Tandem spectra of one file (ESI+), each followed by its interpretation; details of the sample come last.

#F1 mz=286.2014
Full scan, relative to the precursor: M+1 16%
- 144.102 10000 C7H14NO2+
- 286.205 7676 precursor
- 286.197 4460
- 227.128 1658 C12H19O4+ (C3H9N lost)
- 125.097 1495 C8H13O+
- 129.079 1357
- 105.939 894
- 175.005 817
- 237.156 787
- 139.860 771
- 132.901 690
- 215.124 663
- 145.106 648
- 202.121 632 C13H16NO+ (C2H12O3 lost)
- 123.990 617
- 229.115 602
- 222.032 586
- 232.043 586
- 119.026 555
- 207.186 555
- 102.091 540 C5H12NO+
- 197.063 524
- 214.174 493
- 208.862 478
- 248.067 478
- 160.885 460
- 229.880 432
- 184.868 416
- 209.878 416
- 213.998 416
- 277.135 416
- 212.869 404
- 106.998 401
- 202.782 401
- 204.173 401
- 227.277 401
Call: Tentative composition C15H28NO4+. (p = 0.83). RT = 320 s Energy setting: 15.

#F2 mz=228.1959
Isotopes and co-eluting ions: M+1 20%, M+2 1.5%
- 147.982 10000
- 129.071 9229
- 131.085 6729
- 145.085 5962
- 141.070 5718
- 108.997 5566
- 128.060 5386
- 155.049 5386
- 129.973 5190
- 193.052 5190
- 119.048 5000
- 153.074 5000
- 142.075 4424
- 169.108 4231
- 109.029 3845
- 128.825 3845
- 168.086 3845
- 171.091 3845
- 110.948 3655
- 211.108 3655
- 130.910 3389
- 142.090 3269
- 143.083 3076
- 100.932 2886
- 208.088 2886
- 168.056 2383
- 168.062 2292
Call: Tentative composition C13H26NO2+. Some main peaks are unassigned, so the spectrum may be mixed. RT = 338 s Energy setting: 15.

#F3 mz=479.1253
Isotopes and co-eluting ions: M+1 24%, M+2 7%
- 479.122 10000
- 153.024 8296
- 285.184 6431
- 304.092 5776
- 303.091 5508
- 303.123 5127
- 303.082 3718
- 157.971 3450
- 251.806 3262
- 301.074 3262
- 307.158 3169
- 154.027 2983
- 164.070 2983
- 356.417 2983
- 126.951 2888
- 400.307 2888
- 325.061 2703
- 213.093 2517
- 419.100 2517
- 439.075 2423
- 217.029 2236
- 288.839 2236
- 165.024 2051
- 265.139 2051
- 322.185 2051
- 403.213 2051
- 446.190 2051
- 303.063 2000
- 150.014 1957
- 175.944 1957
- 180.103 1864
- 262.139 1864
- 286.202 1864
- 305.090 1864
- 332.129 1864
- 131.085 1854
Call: Mass differences fit C6H8O6 to 303.091. RT = 335 s Energy setting: 15.

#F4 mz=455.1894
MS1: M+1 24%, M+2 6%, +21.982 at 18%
- 151.077 10000 C9H11O2+
- 279.158 2913
- 247.132 1433
- 175.146 1315
- 152.080 1169
- 208.986 1071
- 217.090 958
- 283.153 914
- 203.111 816
- 188.082 698
- 177.091 633 C11H13O2+
- 205.127 633
- 135.031 617
- 175.078 617
- 203.102 602
- 103.054 584 C8H7+
- 218.045 552
- 397.884 552
- 327.134 536
- 455.183 536
- 229.119 528 C13H18NaO2+
- 371.377 503
- 219.011 471 C5H8NaO8+
- 265.023 471
- 281.080 454
- 199.022 438
- 261.283 438
- 310.969 438
- 187.206 435 C12H27O+
- 280.159 422
- 391.331 422
- 436.174 422
- 154.970 406
- 191.001 406
- 282.140 406
- 338.009 406
Call: Tentative composition C20H32NaO10+. This ion alone may not settle the call. (p = 0.63). RT = 329 s Energy setting: 15.

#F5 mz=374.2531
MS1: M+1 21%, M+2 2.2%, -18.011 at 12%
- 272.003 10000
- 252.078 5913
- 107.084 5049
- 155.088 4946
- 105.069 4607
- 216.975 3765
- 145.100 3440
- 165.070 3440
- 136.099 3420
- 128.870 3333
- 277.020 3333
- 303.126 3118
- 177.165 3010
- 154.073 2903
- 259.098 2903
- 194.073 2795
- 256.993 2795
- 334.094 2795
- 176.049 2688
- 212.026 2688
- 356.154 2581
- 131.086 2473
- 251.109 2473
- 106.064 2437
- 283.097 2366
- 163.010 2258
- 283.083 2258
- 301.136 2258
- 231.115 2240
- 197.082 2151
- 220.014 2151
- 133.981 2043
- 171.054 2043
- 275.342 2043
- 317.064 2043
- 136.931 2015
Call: Tentative composition C19H36NO6+. A better scan would help confirm this. Some main peaks are unassigned, so the spectrum may be mixed. RT = 346 s Energy setting: 15.

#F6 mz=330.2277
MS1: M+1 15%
- 330.228 10000 precursor
- 141.128 3286 C9H17O+
- 144.103 2260 C7H14NO2+
- 123.117 1691 C9H15+
- 253.145 1626 C14H21O4+ (C3H11NO lost)
- 151.112 1027 C10H15O+
- 133.102 775 C10H13+
- 109.102 751 C8H13+
- 253.140 542
- 157.049 377 C7H9O4+
- 124.121 361
- 145.105 323
- 254.146 308
- 169.123 294 C10H17O2+
- 107.086 290 C8H11+
- 153.128 235 C10H17O+
- 105.070 230 C8H9+
- 129.079 187
- 131.085 149 C10H11+
- 278.117 141
- 117.071 139
- 108.089 125
- 145.101 117
- 195.117 114
- 152.115 112
- 135.119 110
- 315.345 110
- 123.080 106
- 158.056 102
- 259.948 96
- 259.127 88
- 284.310 88
- 123.997 88
- 173.060 86
- 178.091 84
- 183.134 84
Call: Tentative composition C17H32NO5+. (p = 0.83). RT = 331 s Energy setting: 15.

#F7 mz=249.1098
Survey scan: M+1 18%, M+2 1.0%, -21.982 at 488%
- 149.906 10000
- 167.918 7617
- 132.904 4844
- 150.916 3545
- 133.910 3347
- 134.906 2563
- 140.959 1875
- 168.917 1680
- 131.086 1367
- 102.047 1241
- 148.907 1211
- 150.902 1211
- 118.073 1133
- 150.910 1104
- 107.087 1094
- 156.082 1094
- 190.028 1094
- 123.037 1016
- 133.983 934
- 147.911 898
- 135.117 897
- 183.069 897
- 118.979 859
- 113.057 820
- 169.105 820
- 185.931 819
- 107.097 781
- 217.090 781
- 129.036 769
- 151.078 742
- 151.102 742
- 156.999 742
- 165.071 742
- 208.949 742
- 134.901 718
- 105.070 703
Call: Low-mass fragments fit 156.082 C11H10N+, 107.087 C8H11+. RT = 325 s Energy setting: 15.

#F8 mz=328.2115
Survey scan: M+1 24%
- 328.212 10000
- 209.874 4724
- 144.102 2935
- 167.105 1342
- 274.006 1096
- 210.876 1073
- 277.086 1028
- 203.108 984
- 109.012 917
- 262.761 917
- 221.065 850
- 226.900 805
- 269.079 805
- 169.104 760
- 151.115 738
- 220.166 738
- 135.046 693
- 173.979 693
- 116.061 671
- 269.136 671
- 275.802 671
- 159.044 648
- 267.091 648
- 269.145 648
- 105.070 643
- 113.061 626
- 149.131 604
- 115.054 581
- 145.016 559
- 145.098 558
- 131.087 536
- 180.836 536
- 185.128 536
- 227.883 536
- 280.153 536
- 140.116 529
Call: Tentative composition C17H30NO5+. This ion alone may not settle the call. RT = 346 s Energy setting: 15.

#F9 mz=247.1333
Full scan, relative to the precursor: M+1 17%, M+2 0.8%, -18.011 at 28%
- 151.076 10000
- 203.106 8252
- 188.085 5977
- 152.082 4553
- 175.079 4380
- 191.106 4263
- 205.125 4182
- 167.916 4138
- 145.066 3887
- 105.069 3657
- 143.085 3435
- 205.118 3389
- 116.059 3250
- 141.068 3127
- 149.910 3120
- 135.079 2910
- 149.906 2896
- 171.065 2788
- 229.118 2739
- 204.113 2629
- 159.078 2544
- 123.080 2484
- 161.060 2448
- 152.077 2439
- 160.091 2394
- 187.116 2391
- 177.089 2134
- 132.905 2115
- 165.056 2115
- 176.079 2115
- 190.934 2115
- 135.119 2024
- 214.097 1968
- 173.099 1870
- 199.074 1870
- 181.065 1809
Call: The ion is C15H19O3+. RT = 334 s Energy setting: 15.

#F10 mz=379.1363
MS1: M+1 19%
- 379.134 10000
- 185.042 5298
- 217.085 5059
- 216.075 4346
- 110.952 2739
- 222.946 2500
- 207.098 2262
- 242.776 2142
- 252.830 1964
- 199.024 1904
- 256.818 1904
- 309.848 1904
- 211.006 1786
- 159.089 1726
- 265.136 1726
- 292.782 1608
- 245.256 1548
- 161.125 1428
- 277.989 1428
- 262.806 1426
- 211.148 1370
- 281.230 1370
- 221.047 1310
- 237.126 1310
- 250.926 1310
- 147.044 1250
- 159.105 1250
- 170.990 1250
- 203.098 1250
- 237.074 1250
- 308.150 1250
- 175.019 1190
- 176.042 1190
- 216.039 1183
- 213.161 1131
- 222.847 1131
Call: Tentative composition C17H24NaO8+. RT = 329 s Energy setting: 15.

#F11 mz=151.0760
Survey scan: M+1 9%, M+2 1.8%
- 151.076 10000 precursor
- 107.050 7236 C7H7O+ (C2H4O lost)
- 103.055 6304 C8H7+ (CH4O2 lost)
- 123.081 4924 C8H11O+ (CO lost)
- 105.072 2815
- 106.902 674
- 128.059 645
- 104.060 616
- 111.054 616
- 145.069 616
- 109.078 586
- 112.969 586
- 108.057 578
- 108.060 563
- 133.066 528 C9H9O+ (H2O lost)
- 109.060 498
- 124.085 440
- 113.964 410
- 115.051 410
Call: C9H11O2+; most likely C9H10O2 as [M+H]+. No structure assigned. A better scan would help confirm this. (p = 0.87). RT = 332 s Energy setting: 15.

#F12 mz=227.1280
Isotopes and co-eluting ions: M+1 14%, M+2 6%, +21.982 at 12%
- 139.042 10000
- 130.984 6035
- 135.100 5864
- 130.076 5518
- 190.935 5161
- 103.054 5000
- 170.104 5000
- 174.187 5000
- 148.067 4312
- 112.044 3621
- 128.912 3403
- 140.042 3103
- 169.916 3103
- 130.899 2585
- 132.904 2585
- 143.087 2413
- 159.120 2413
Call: Tentative composition C12H19O4+. May be an in-source fragment. Some main peaks are unassigned, so the spectrum may be mixed. RT = 321 s Energy setting: 15.

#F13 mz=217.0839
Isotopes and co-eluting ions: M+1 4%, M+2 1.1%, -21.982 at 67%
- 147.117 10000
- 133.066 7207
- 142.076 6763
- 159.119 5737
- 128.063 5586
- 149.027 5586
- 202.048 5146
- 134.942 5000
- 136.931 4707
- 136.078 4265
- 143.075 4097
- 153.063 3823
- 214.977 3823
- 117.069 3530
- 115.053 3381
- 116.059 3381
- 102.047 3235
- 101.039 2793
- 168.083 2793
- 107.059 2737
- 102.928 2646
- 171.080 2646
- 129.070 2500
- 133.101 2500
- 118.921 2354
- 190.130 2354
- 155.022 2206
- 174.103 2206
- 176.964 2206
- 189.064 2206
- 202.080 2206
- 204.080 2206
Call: Tentative composition C11H14NaO3+. This ion alone may not settle the call. Some main peaks are unassigned, so the spectrum may be mixed. RT = 341 s Energy setting: 15.

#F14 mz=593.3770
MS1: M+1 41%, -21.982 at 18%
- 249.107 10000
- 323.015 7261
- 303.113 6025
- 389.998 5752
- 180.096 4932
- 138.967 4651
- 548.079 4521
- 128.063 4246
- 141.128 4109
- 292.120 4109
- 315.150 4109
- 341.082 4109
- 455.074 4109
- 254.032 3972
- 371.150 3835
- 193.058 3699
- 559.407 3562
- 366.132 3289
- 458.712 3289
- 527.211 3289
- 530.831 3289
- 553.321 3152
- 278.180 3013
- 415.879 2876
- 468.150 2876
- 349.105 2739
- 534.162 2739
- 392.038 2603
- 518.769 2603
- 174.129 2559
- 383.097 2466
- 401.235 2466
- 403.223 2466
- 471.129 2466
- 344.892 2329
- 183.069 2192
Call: The ion is C30H54N2NaO8+. This ion alone may not settle the call. RT = 327 s Energy setting: 15.

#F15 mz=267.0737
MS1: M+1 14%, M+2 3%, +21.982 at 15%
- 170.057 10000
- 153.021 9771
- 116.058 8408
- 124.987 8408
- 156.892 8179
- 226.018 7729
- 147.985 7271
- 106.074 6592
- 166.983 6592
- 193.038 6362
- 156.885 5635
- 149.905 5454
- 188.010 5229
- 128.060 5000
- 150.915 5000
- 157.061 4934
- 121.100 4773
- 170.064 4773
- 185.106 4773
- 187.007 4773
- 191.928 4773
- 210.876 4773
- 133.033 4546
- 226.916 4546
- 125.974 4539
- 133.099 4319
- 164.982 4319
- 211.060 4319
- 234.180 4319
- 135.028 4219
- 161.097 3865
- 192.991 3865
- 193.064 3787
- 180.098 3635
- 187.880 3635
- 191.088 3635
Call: Tentative composition C13H12N2NaO3+. A better scan would help confirm this. Some main peaks are unassigned, so the spectrum may be mixed. RT = 337 s Energy setting: 15.

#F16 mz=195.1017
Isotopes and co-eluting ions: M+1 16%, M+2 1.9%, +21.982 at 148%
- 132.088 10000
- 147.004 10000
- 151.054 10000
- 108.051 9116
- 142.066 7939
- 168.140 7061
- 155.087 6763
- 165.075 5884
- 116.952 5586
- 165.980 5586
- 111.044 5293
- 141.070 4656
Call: The ion is C11H15O3+. A better scan would help confirm this. Some main peaks are unassigned, so the spectrum may be mixed. RT = 342 s Energy setting: 15.

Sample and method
MS platform: Waters SYNAPT G2-S
